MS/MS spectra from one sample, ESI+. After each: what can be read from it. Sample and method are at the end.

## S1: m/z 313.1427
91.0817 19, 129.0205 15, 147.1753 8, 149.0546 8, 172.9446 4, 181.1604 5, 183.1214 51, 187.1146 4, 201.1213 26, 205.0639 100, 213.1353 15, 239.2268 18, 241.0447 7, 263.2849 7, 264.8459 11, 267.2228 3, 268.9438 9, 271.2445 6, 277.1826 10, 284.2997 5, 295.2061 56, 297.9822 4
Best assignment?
Tentative composition C19H21O4+. This scan alone may not settle the call. Much of the strong signal is not assigned to this ion. RT = 1.9 min

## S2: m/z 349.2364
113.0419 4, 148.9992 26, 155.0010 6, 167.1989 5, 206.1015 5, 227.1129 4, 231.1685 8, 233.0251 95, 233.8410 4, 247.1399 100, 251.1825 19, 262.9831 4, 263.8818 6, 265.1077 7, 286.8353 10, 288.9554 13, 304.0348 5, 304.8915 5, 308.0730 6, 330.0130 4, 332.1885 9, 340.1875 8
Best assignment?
Tentative composition C21H33O4+. This scan alone may not settle the call. Much of the strong signal is not assigned to this ion. RT = 1.9 min

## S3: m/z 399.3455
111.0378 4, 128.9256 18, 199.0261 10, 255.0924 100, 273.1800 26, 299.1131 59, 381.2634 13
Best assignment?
Ion formula C24H47O4+; adduct and structure open. This scan alone may not settle the call. Much of the strong signal is not assigned to this ion. RT = 2.1 min

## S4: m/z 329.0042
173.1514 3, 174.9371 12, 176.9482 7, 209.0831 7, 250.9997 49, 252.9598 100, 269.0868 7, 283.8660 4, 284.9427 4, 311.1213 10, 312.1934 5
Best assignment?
Likely inorganic or metal-containing ion. This scan alone may not settle the call. Confidence 0.78. RT = 2.1 min

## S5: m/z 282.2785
95.0855 10 (C7H11+), 97.1011 15 (C7H13+), 100.0756 7 (C5H10NO+), 109.1011 9 (C8H13+), 111.0803 7 (C7H11O+), 111.1168 12 (C8H15+), 114.0912 12 (C6H12NO+), 121.1011 10 (C9H13+), 123.1166 6 (C9H15+), 125.0958 6 (C8H13O+), 128.1068 9 (C7H14NO+), 135.1167 14 (C10H15+), 139.1115 5 (C9H15O+), 142.1224 7 (C8H16NO+), 149.1322 12 (C11H17+), 156.1382 4 (C9H18NO+), 163.1478 8, 170.1536 5 (C10H20NO+), 177.1635 6, 247.2416 39 (C18H31+), 265.2520 32 (C18H33O+), 282.2788 100 (precursor)
What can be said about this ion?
Tentatively the lipid FA 18:1 amide (C18H35NO, [M+H]+). Confidence 0.50. RT = 2.2 min

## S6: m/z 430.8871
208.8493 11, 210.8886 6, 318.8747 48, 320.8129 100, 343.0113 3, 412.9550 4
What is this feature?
Likely inorganic or metal-containing ion. Confidence 0.65. RT = 2.2 min

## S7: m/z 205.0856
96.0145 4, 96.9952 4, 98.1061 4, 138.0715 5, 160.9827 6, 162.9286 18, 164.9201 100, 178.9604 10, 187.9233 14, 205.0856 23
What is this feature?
Likely inorganic or metal-containing ion. Confidence 0.80. RT = 2.2 min

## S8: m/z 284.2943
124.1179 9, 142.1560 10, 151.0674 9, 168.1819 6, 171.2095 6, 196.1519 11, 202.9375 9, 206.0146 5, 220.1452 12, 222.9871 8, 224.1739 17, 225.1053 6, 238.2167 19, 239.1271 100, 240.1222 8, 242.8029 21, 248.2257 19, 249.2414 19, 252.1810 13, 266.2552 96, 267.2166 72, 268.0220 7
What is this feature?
Tentative composition C18H38NO+. Much of the strong signal is not assigned to this ion. RT = 2.3 min

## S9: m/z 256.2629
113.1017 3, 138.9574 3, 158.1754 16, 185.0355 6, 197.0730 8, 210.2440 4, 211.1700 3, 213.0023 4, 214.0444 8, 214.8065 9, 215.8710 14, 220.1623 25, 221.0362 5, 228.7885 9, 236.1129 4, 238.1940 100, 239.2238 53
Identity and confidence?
Tentative composition C16H34NO+. Much of the strong signal is not assigned to this ion. RT = 2.3 min

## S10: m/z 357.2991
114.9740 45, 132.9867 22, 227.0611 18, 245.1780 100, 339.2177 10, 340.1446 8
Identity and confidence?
Ion formula C21H41O4+; adduct and structure open. This scan alone may not settle the call. Much of the strong signal is not assigned to this ion. RT = 2.4 min

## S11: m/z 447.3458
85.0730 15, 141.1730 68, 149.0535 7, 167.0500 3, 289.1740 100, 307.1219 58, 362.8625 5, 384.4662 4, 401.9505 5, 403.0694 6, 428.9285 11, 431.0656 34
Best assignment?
Tentative composition C28H47O4+. Much of the strong signal is not assigned to this ion. RT = 2.4 min

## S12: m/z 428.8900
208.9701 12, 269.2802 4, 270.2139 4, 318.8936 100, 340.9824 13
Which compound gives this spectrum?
Likely inorganic or metal-containing ion. Confidence 0.65. RT = 2.4 min

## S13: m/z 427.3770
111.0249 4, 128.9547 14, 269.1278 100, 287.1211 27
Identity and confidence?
Ion formula C26H51O4+; adduct and structure open. This scan alone may not settle the call. Much of the strong signal is not assigned to this ion. RT = 2.5 min

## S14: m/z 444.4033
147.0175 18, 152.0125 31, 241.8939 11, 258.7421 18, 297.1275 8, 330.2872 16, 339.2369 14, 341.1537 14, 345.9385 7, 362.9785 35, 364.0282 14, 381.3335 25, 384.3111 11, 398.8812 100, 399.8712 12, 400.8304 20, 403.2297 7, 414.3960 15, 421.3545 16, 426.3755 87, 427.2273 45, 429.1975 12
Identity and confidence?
Tentative composition C26H54NO4+. Another ion of the same compound would help confirm this. Much of the strong signal is not assigned to this ion. RT = 2.6 min

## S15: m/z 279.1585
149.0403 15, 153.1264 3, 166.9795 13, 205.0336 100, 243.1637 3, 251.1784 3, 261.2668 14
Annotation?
Tentative composition C16H23O4+. This scan alone may not settle the call. Much of the strong signal is not assigned to this ion. RT = 2.6 min

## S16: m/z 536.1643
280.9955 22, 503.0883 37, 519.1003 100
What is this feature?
Likely siloxane background ion. This scan alone may not settle the call. Confidence 0.93. RT = 2.7 min

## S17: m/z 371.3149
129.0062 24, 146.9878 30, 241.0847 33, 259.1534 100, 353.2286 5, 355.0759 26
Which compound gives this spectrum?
Ion formula C22H43O4+; adduct and structure open. This scan alone may not settle the call. Much of the strong signal is not assigned to this ion. RT = 2.7 min

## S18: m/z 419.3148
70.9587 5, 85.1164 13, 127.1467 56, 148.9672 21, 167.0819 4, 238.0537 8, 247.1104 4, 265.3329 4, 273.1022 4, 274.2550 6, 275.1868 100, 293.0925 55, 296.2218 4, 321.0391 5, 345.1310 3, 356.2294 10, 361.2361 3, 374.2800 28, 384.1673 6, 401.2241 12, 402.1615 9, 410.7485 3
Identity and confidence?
Tentative composition C26H43O4+. This scan alone may not settle the call. Much of the strong signal is not assigned to this ion. RT = 2.7 min

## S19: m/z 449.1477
147.1164 3, 260.9918 18 (C5H11O8P2+), 337.0229 57 (C11H15O8P2+), 393.0851 100 (C15H23O8P2+), 449.1483 28 (precursor)
What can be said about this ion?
Tentative composition C19H31O8P2+. This scan alone may not settle the call. Confidence 0.71. RT = 2.8 min.
Ranked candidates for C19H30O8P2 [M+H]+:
CC(C)(C)c1ccc(OP2(=O)OCC3(COP(=O)(O)OC3)CO2)c(C(C)(C)C)c1, p=32%
other, p=68%

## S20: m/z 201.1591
121.1010 9 (C9H13+), 138.1275 4, 139.1115 6 (C9H15O+), 149.0958 3, 156.1380 8 (C9H18NO+), 166.1224 18 (C10H16NO+), 184.1329 100 (C10H18NO2+), 201.1595 12 (precursor)
Which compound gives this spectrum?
[M+H]+ of C10H20N2O2; a weak lead is decanediamide, NC(=O)CCCCCCCCC(N)=O or something close to it. Likely class: Fatty Acyls. Confidence 0.50. RT = 2.9 min.
Ranked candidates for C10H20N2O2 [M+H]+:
decanediamide, NC(=O)CCCCCCCCC(N)=O, p=38%
2-methylnonanediamide, CC(CCCCCCC(N)=O)C(N)=O, p=3%
other, p=59%

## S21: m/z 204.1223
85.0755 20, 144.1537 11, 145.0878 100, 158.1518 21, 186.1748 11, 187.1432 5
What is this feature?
Tentative composition C9H18NO4+. Much of the strong signal is not assigned to this ion. RT = 2.9 min

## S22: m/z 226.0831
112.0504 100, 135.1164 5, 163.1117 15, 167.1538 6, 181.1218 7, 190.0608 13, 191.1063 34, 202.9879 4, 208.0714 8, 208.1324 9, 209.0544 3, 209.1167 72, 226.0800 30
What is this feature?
By mass alone: 112.0504 C4H6N3O+. RT = 3.1 min

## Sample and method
Organism or sample type: Mus musculus
Mass spectrometer: LTQ Orbitrap Velos
Study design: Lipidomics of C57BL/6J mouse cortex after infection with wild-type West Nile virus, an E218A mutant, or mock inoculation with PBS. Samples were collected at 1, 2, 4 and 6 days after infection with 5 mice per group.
Strain: C57BL/6J
Method: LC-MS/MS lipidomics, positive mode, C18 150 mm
Treatment: wild-type West Nile virus
Time: 4 days
Extract: MPLEx chloroform/methanol, lipid phase
Material: brain cortex
Study: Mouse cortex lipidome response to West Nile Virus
